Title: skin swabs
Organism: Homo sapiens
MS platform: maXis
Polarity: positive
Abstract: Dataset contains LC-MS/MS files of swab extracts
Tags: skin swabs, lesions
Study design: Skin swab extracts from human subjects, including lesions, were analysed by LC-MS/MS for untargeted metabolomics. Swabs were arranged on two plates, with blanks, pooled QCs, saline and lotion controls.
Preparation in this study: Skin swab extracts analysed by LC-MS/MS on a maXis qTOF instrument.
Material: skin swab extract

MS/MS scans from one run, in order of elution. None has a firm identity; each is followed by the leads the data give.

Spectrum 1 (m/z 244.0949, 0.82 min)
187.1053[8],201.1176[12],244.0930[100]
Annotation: Tentative composition C9H19KNO4+. This ion alone may not settle the call.

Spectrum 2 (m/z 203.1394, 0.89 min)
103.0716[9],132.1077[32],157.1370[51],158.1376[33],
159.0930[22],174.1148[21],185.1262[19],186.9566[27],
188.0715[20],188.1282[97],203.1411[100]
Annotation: Tentative composition C9H19N2O3+. A better scan would help confirm this.

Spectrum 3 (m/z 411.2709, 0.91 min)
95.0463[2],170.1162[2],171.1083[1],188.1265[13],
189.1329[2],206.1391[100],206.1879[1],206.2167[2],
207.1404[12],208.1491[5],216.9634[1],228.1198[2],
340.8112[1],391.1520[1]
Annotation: Likely Dexpanthenol, CC(C)(CO)C(O)C(=O)NCCCO (C9H19NO4, [2M+H]+). This ion alone may not settle the call.
Annotated peaks: 188.1265 = C9H18NO3+ | 206.1391 = C9H20NO4+

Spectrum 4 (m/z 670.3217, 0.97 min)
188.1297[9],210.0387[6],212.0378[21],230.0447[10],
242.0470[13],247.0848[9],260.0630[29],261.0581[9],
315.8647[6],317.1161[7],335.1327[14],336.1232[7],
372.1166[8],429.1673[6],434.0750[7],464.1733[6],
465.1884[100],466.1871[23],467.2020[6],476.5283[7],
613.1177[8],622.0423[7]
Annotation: Tentative composition C36H48NO11+.
Annotated peaks: 188.1297 = C9H18NO3+ | 210.0387 = C9H8NO5+ | 212.0378 = C5H10NO8+ | 230.0447 = C12H8NO4+ | 242.0470 = C13H8NO4+ | 260.0630 = C6H14NO10+ | 317.1161 = C21H17O3+ | 335.1327 = C14H23O9+ | 336.1232 = C20H18NO4+ | 434.0750 = C19H16NO11+ | 464.1733 = C26H26NO7+ | 465.1884 = C27H29O7+ | 466.1871 = C26H28NO7+ | 467.2020 = C27H31O7+

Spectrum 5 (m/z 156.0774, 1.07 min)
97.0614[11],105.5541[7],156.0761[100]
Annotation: Tentative composition C6H10N3O2+. A better scan would help confirm this.

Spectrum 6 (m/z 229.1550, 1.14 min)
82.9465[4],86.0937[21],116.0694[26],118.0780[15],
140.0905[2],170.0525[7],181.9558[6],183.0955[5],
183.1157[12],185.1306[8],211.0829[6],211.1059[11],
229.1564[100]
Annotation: Ion formula C11H21N2O3+; adduct and structure open. A better scan would help confirm this.

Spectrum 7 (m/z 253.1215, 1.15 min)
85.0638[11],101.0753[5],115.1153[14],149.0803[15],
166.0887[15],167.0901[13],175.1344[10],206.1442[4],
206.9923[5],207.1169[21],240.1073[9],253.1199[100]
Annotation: Precursor loses CH2O2 to 207.1169. Formula candidates: C9H21N2O4S+ (score 0.34, explains 53%). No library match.

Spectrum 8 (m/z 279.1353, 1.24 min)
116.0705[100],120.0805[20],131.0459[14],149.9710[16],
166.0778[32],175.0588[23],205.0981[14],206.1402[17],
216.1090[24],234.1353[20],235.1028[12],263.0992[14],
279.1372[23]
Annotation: Tentatively tyrosyl-proline, NC(Cc1ccc(O)cc1)C(=O)N1CCCC1C(=O)O or a related isomer (C14H18N2O4, [M+H]+). A better scan would help confirm this.
Structure candidates for C14H18N2O4 [M+H]+, most likely first: tyrosyl-proline, NC(Cc1ccc(O)cc1)C(=O)N1CCCC1C(=O)O: 0.52 | none of these: 0.48
Annotated peaks: 116.0705 = C5H10NO2+ | 120.0805 = C8H10N+ | 131.0459 = C4H7N2O3+ | 205.0981 = C11H13N2O2+ (C3H6O2 lost) | 279.1372 = C14H19N2O4+ precursor
